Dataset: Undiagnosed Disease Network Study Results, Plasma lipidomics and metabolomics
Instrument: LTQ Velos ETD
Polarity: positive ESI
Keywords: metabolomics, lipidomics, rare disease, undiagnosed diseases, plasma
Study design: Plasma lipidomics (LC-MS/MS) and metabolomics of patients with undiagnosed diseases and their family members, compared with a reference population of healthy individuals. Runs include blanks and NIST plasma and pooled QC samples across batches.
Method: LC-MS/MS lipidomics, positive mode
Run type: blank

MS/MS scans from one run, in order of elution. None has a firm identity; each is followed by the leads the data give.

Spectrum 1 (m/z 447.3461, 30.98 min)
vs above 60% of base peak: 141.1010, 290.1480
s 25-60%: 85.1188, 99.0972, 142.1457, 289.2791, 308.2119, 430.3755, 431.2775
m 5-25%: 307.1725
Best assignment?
Tentative composition C28H47O4+. This scan alone may not settle the call. Some main peaks are unassigned, so the spectrum may be mixed.

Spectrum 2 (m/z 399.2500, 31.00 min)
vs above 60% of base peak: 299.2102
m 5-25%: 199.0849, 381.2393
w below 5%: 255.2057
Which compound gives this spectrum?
Ion formula C18H40O7P+; adduct and structure open. This scan alone may not settle the call. Some main peaks are unassigned, so the spectrum may be mixed.

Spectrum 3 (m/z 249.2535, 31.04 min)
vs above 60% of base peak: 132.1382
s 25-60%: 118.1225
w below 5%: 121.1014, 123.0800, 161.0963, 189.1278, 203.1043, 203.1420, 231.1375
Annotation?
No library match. Formula: undetermined. By mass alone: 132.1382 C7H18NO+, 118.1225 C6H16NO+.

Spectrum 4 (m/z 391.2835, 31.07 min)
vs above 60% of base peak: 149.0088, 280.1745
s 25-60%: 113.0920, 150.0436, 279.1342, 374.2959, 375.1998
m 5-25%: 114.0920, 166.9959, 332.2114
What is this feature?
Ion formula C24H39O4+; adduct and structure open. This scan alone may not settle the call. Some main peaks are unassigned, so the spectrum may be mixed.

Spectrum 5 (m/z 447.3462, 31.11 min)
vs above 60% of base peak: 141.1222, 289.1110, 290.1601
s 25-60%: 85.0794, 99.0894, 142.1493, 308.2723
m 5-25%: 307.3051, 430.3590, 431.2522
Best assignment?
Tentative composition C28H47O4+. This scan alone may not settle the call. Some main peaks are unassigned, so the spectrum may be mixed.

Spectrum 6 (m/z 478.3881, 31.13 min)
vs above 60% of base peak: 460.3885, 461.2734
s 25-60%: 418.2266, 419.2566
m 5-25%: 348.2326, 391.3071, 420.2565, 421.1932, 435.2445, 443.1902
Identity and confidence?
Tentative composition C29H52NO4+. This scan alone may not settle the call.

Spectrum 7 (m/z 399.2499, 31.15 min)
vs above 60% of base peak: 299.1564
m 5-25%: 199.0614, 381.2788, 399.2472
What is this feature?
Ion formula C18H40O7P+; adduct and structure open. This scan alone may not settle the call. Some main peaks are unassigned, so the spectrum may be mixed.

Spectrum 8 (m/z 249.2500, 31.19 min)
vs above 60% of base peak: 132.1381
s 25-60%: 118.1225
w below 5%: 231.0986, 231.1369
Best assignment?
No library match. Formula: undetermined.
